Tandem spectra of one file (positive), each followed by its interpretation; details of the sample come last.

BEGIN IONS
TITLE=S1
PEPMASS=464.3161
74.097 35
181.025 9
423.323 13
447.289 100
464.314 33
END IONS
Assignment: Neutral losses: NH3 to 447.289. Tentative formulas, best first: C23H47NO6P+ 0.64; C22H46N3O5S+ 0.12. Assuming C23H47NO6P+: fragment formulas: 447.289 C23H44O6P+, 181.025 C5H10O5P+, 74.097 C4H12N+. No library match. Retention time: 3.7 min.

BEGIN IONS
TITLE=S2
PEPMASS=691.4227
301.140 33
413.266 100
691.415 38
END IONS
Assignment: Tentative composition C40H60NaO8+. A better scan would help confirm this. Estimated probability 0.88. Retention time: 3.5 min.
Peak assignments: 301.140: C16H22NaO4+ | 691.415: C40H60NaO8+ (precursor)

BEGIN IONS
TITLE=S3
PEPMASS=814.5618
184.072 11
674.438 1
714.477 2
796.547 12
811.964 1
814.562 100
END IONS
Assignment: C44H81NO10P+; most likely C44H80NO10P as [M+H]+. No structure assigned. Likely class: Glycerophospholipids. Estimated probability 0.80. Retention time: 3.9 min.
Peak assignments: 184.072: C5H15NO4P+ | 674.438: C35H65NO9P+ | 714.477: C39H71O9P+• | 796.547: C44H79NO9P+ | 814.562: C44H81NO10P+ (precursor)

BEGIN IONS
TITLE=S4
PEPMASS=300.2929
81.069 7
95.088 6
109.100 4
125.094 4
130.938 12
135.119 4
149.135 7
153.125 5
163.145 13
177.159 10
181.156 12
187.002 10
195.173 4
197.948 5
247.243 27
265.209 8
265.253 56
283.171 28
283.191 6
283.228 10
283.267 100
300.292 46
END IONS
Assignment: The ion is C18H38NO2+. A better scan would help confirm this. Retention time: 3.4 min.

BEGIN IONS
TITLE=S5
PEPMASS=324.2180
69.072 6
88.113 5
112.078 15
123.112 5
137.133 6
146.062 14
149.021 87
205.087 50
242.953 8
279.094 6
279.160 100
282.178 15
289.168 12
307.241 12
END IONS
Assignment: Neutral losses: C2H7N to 279.160. Small ions: 137.133 C10H17+. No confident formula. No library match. Retention time: 3.4 min.

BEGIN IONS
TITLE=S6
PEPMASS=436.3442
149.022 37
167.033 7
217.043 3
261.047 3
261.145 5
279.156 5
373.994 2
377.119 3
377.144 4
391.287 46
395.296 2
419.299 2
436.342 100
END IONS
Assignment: Tentative composition C26H46NO4+. A better scan would help confirm this. Retention time: 3.5 min.

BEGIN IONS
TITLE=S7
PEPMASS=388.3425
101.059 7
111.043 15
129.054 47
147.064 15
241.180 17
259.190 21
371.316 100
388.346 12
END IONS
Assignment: Likely Di(2-ethylhexyl) adipate, CCCCC(CC)COC(=O)CCCCC(=O)OCC(CC)CCCC (C22H42O4, [M+NH4]+). Likely class: Fatty Acyls. Estimated probability 0.85. Retention time: 3.5 min.
Candidates for C22H42O4 [M+NH4]+, with the chance of each: 0.85 Di(2-ethylhexyl) adipate, CCCCC(CC)COC(=O)CCCCC(=O)OCC(CC)CCCC | 0.07 Dioctyl adipate, CCCCCCCCOC(=O)CCCCC(=O)OCCCCCCCC | 0.08 other
Peak assignments: 101.059: C5H9O2+ | 111.043: C6H7O2+ | 129.054: C6H9O3+ | 147.064: C6H11O4+ | 259.190: C14H27O4+ from *OC(=O)CCCCC(=O)OCC(CC)CCCC | 371.316: C22H43O4+ | 388.346: C22H46NO4+ (precursor)

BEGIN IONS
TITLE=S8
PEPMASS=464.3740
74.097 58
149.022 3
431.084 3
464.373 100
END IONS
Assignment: Tentative composition C28H50NO4+. Likely class: Steroids and steroid derivatives. Estimated probability 0.76. Retention time: 4.0 min.
Peak assignments: 74.097: C4H12N+ | 149.022: C8H5O3+ | 464.373: C28H50NO4+ (precursor)

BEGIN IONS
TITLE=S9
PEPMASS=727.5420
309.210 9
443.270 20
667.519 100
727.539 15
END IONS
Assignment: Neutral losses: C2H4O2 to 667.519. Tentative formulas, best first: C38H81O8P2+ 0.17. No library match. Retention time: 3.3 min.

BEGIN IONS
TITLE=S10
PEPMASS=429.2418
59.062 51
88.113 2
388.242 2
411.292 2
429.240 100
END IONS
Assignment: Tentative composition C24H38KO4+. This ion alone may not settle the call. Retention time: 3.4 min.

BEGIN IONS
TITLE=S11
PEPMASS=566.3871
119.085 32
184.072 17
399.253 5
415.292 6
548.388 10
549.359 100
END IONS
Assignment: Neutral losses: NH3 to 549.359. Small ions: 119.085 C9H11+. No confident formula. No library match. Retention time: 3.6 min.

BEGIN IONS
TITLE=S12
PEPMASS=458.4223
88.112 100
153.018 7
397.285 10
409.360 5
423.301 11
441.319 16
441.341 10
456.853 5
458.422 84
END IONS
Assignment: Small ions: 88.112 C5H14N+. Tentative formulas, best first: C27H56NO4+ 0.48. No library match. Retention time: 3.5 min.

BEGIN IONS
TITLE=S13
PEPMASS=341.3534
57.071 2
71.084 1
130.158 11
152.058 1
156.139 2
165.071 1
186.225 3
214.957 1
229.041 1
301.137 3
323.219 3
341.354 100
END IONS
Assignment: Tentatively 1,1-dibutyl-3-dodecylurea, CCCCCCCCCCCCNC(=O)N(CCCC)CCCC or a related isomer (C21H44N2O, [M+H]+). Likely class: Organic carbonic acids and derivatives. A better scan would help confirm this. Estimated probability 0.55. Retention time: 3.9 min.
Candidates for C21H44N2O [M+H]+, with the chance of each: 0.55 1,1-dibutyl-3-dodecylurea, CCCCCCCCCCCCNC(=O)N(CCCC)CCCC | 0.45 other
Peak assignments: 57.071: C4H9+ | 71.084: C5H11+ | 130.158: C8H20N+ | 156.139: C9H18NO+ | 341.354: C21H45N2O+ (precursor)

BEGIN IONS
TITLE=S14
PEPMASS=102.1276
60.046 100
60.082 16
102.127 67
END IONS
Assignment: Tentative composition C6H16N+. Retention time: 3.4 min.

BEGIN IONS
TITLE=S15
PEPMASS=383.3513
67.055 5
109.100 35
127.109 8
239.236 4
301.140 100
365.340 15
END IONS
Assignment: Tentative composition C24H47O3+. Retention time: 3.7 min.

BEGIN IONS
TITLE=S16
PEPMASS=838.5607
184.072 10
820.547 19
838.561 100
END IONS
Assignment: C46H81NO10P+; most likely C46H80NO10P as [M+H]+. No structure assigned. Likely class: Glycerophospholipids. A better scan would help confirm this. Estimated probability 0.74. Retention time: 3.6 min.
Peak assignments: 184.072: C5H15NO4P+ | 820.547: C46H79NO9P+ | 838.561: C46H81NO10P+ (precursor)

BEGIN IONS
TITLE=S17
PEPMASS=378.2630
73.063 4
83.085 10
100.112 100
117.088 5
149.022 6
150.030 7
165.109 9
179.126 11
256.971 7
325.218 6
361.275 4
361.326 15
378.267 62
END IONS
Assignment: Small ions: 100.112 C6H14N+, 83.085 C6H11+. No confident formula. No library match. Retention time: 3.4 min.

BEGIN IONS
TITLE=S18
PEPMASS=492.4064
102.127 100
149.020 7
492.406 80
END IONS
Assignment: Tentative composition C30H54NO4+. A better scan would help confirm this. Estimated probability 0.80. Retention time: 3.5 min.

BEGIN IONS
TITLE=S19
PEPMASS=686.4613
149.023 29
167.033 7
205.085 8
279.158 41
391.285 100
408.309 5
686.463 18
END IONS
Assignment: Tentative formulas, best first: C40H64NO8+ 0.12. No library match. Retention time: 3.4 min.

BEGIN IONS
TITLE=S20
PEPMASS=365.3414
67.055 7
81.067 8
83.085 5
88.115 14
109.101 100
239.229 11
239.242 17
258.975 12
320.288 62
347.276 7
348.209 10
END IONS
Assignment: Small ions: 109.101 C8H13+, 67.055 C5H7+. No confident formula. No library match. Retention time: 3.7 min.

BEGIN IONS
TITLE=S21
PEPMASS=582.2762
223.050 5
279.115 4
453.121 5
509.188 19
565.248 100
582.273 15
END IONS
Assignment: Tentative composition C29H46NO7P2+. Estimated probability 0.59. Retention time: 3.5 min.
Peak assignments: 453.121: C21H27O7P2+ | 565.248: C29H43O7P2+ | 582.273: C29H46NO7P2+ (precursor)

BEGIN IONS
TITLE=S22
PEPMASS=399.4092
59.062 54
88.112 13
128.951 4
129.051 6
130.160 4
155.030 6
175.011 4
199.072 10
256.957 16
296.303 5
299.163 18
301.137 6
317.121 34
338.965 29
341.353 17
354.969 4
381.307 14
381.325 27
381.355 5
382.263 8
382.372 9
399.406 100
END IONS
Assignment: Small ions: 88.112 C5H14N+. No confident formula. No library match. Retention time: 3.9 min.

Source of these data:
Source: Mus musculus
This injection: material: plasma; strain: C57BL/6; treatment: high-fat diet, diet reversed to control; time: 24 weeks of age
Dataset: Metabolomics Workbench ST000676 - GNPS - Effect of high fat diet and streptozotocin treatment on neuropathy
